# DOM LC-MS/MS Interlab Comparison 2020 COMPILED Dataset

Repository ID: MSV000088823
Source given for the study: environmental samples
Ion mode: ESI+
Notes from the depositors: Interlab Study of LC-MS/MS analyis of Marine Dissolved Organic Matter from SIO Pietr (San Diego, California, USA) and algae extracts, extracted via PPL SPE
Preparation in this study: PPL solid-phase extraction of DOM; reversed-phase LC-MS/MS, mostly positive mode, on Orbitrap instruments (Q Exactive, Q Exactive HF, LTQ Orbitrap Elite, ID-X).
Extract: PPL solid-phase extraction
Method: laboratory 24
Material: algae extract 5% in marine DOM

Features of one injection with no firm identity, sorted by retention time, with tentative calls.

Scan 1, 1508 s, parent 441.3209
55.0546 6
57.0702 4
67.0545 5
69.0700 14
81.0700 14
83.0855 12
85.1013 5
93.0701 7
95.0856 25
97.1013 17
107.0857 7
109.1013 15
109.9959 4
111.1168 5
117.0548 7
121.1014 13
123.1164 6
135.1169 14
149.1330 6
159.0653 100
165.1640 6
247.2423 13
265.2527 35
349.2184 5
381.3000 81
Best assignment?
C25H45O6+; most likely C25H44O6 as [M+H]+. No structure assigned. Likely class: Glycerolipids. Confidence 0.97.
Peak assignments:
381.3000 C23H41O4+ loss of C2H4O2
265.2527 C18H33O+ loss of C7H12O5
247.2423 C18H31+ loss of C7H14O6
165.1640 C12H21+
159.0653 C7H11O4+
149.1330 C11H17+
135.1169 C10H15+
123.1164 C9H15+
121.1014 C9H13+
117.0548 C5H9O3+
111.1168 C8H15+
109.1013 C8H13+
107.0857 C8H11+
97.1013 C7H13+
95.0856 C7H11+
93.0701 C7H9+
85.1013 C6H13+
83.0855 C6H11+
81.0700 C6H9+
69.0700 C5H9+
67.0545 C5H7+
57.0702 C4H9+
55.0546 C4H7+

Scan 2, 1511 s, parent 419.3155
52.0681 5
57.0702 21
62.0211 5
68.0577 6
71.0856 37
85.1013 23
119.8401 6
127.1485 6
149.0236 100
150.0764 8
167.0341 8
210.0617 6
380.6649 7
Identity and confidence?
Tentative formulas, best first: C26H43O4+ (64% of fragment height). If C26H43O4+: fragments: 167.0341 C8H7O4+, 149.0236 C8H5O3+, 127.1485 C9H19+, 85.1013 C6H13+, 71.0856 C5H11+, 57.0702 C4H9+. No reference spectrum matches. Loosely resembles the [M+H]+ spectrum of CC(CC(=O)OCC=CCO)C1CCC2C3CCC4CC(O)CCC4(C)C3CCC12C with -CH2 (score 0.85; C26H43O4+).

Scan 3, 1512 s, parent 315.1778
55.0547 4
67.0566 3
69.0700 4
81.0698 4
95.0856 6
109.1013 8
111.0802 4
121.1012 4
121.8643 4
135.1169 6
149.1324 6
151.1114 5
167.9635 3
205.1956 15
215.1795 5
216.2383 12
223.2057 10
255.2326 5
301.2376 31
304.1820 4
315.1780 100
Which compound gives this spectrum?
By mass alone: 149.1324 C11H17+, 135.1169 C10H15+, 121.1012 C9H13+, 111.0802 C7H11O+, 109.1013 C8H13+, 95.0856 C7H11+, 81.0698 C6H9+, 69.0700 C5H9+, 55.0547 C4H7+. No confident formula. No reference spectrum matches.

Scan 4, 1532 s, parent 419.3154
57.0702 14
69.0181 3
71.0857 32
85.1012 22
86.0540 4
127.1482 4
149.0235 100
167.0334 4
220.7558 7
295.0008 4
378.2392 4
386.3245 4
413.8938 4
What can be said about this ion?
Tentative formulas, best first: C26H43O4+ (62% of fragment height). Top candidate: [M+H]+ of C26H42O4. If C26H43O4+: fragments: 149.0235 C8H5O3+, 127.1482 C9H19+, 85.1012 C6H13+, 71.0857 C5H11+, 57.0702 C4H9+. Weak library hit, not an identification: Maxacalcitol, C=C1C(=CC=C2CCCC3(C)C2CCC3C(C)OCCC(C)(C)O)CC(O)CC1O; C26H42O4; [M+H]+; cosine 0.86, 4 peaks. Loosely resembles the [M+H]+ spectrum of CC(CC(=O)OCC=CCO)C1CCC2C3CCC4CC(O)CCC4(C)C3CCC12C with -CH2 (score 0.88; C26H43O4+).

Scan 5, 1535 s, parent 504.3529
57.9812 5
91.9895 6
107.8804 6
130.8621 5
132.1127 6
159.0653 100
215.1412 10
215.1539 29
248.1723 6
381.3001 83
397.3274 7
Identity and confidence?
C26H50NO8+; most likely C26H46O8 as [M+NH4]+. No structure assigned. This scan alone may not settle the call. Confidence 0.86.
Peak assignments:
381.3001 C23H41O4+ loss of C3H9NO4
159.0653 C7H11O4+

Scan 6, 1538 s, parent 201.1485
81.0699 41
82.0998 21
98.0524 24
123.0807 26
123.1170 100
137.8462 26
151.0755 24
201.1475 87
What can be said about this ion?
C11H21O3+; most likely C11H20O3 as [M+H]+. No structure assigned. Confidence 0.79.
Peak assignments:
201.1475 C11H21O3+ precursor
123.1170 C9H15+ loss of C2H6O3
123.0807 C8H11O+ loss of C3H10O2
81.0699 C6H9+ loss of C5H12O3

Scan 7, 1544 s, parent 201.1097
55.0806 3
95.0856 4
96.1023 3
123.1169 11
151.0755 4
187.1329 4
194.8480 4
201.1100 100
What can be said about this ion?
Tentative composition C8H18NaO4+. The call may need more than this one scan.

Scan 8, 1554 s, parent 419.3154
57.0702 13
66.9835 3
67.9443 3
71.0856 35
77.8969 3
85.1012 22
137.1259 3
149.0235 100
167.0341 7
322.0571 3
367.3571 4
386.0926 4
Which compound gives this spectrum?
Tentative formulas, best first: C26H43O4+ (68% of fragment height). Top candidate: [M+H]+ of C26H42O4. If C26H43O4+: fragment formulas: 167.0341 C8H7O4+, 149.0235 C8H5O3+, 85.1012 C6H13+, 71.0856 C5H11+, 57.0702 C4H9+. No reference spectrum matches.

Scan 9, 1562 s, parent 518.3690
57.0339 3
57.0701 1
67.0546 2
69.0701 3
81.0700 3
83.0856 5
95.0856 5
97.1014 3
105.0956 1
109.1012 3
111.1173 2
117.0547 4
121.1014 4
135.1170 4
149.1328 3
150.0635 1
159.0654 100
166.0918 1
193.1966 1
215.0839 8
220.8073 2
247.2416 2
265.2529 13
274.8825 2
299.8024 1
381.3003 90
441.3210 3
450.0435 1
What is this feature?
[M+NH4]+ of C27H48O8; a weak lead is 2,3-diacetyloxypropyl 9-acetyloxyoctadecanoate, CCCCCCCCCC(CCCCCCCC(=O)OCC(COC(C)=O)OC(C)=O)OC(C)=O or something close to it. Confidence 0.52.
Candidates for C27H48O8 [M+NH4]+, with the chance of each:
0.30 2,3-diacetyloxypropyl 12-acetyloxyoctadecanoate, CCCCCCC(CCCCCCCCCCC(=O)OCC(COC(C)=O)OC(C)=O)OC(C)=O
0.07 1,3-diacetyloxypropan-2-yl 12-acetyloxyoctadecanoate, CCCCCCC(CCCCCCCCCCC(=O)OC(COC(C)=O)COC(C)=O)OC(C)=O
0.06 CCCCCCCC(CCCCCCCCCC(=O)OCC(COC(C)=O)OC(C)=O)OC(C)=O
0.04 2,3-diacetyloxypropyl 9-acetyloxyoctadecanoate, CCCCCCCCCC(CCCCCCCC(=O)OCC(COC(C)=O)OC(C)=O)OC(C)=O
0.03 1,3-diacetyloxypropan-2-yl 10-acetyloxyoctadecanoate, CCCCCCCCC(CCCCCCCCC(=O)OC(COC(C)=O)COC(C)=O)OC(C)=O
0.50 something else
Peak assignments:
381.3003 C23H41O4+ loss of C4H11NO4
265.2529 C18H33O+
159.0654 C7H11O4+
95.0856 C7H11+
83.0856 C6H11+

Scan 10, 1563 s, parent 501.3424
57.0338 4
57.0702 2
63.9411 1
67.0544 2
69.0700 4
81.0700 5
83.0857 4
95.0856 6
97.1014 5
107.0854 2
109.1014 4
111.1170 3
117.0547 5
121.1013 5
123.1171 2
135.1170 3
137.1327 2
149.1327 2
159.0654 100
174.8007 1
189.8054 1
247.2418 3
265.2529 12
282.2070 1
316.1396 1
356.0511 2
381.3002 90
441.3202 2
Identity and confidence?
C27H49O8+; most likely C27H48O8 as [M+H]+. No structure assigned. Confidence 0.98.
Candidates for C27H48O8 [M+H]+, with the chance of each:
0.30 2,3-diacetyloxypropyl 12-acetyloxyoctadecanoate, CCCCCCC(CCCCCCCCCCC(=O)OCC(COC(C)=O)OC(C)=O)OC(C)=O
0.08 CCCCCCCC(CCCCCCCCCC(=O)OCC(COC(C)=O)OC(C)=O)OC(C)=O
0.05 1,3-diacetyloxypropan-2-yl 12-acetyloxyoctadecanoate, CCCCCCC(CCCCCCCCCCC(=O)OC(COC(C)=O)COC(C)=O)OC(C)=O
0.57 something else
Peak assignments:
381.3002 C23H41O4+ loss of C4H8O4
265.2529 C18H33O+
159.0654 C7H11O4+
121.1013 C9H13+
117.0547 C5H9O3+
97.1014 C7H13+
95.0856 C7H11+
83.0857 C6H11+
81.0700 C6H9+
69.0700 C5H9+

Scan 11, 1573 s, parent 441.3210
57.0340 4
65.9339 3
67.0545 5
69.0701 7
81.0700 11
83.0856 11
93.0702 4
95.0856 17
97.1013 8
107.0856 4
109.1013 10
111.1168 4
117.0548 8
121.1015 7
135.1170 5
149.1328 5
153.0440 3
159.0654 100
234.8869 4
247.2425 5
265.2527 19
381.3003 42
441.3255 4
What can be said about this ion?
C25H45O6+; most likely C25H44O6 as [M+H]+. No structure assigned. Likely class: Glycerolipids. Confidence 0.96.
Peak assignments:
441.3255 C25H45O6+ precursor
381.3003 C23H41O4+ loss of C2H4O2
265.2527 C18H33O+ loss of C7H12O5
247.2425 C18H31+ loss of C7H14O6
159.0654 C7H11O4+
149.1328 C11H17+
135.1170 C10H15+
121.1015 C9H13+
117.0548 C5H9O3+
111.1168 C8H15+
109.1013 C8H13+
97.1013 C7H13+
95.0856 C7H11+
83.0856 C6H11+
81.0700 C6H9+
69.0701 C5H9+
67.0545 C5H7+

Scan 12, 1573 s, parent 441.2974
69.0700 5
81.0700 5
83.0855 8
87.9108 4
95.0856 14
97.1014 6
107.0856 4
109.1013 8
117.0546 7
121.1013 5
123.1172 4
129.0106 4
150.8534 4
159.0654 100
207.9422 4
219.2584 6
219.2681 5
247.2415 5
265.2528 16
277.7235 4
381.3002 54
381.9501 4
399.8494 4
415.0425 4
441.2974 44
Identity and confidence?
[M+Na]+ of C26H42O4; a weak lead is Diisononyl phthalate, CC(C)CCCCCCOC(=O)c1ccccc1C(=O)OCCCCCCC(C)C or something close to it. Likely class: Benzene and substituted derivatives. This ion alone may not settle the call. Confidence 0.54.
Peak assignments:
441.2974 C26H42NaO4+ precursor
381.3002 C23H41O4+ loss of C3HNa
265.2528 C18H33O+ loss of C8H9NaO3
247.2415 C18H31+ loss of C8H11NaO4
159.0654 C7H11O4+
123.1172 C9H15+
121.1013 C9H13+
117.0546 C5H9O3+
109.1013 C8H13+
107.0856 C8H11+
97.1014 C7H13+
95.0856 C7H11+
83.0855 C6H11+
81.0700 C6H9+
69.0700 C5H9+

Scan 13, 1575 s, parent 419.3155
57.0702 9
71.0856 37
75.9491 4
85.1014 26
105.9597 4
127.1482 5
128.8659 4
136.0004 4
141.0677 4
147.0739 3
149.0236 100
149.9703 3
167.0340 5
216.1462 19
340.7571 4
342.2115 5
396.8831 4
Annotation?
Tentative formulas, best first: C26H43O4+ (54% of fragment height). Top candidate: [M+H]+ of C26H42O4. If C26H43O4+: fragment formulas: 167.0340 C8H7O4+, 149.0236 C8H5O3+, 127.1482 C9H19+, 85.1014 C6H13+, 71.0856 C5H11+, 57.0702 C4H9+. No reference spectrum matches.

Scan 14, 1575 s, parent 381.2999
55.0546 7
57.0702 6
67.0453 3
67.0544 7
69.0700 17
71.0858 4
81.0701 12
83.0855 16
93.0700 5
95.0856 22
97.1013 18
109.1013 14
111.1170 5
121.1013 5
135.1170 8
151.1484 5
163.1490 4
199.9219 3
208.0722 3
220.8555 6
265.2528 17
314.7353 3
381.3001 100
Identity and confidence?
Tentative composition C23H41O4+.
Peak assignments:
381.3001 C23H41O4+ precursor
265.2528 C18H33O+ loss of C5H8O3
163.1490 C12H19+
151.1484 C11H19+
135.1170 C10H15+
121.1013 C9H13+
111.1170 C8H15+
109.1013 C8H13+
97.1013 C7H13+
95.0856 C7H11+
93.0700 C7H9+
83.0855 C6H11+
81.0701 C6H9+
71.0858 C5H11+
69.0700 C5H9+
67.0544 C5H7+
57.0702 C4H9+
55.0546 C4H7+

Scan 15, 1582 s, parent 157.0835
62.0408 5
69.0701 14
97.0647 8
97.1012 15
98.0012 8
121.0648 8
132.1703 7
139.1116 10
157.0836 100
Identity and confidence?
Tentative composition C6H14NaO3+. The call may need more than this one scan.
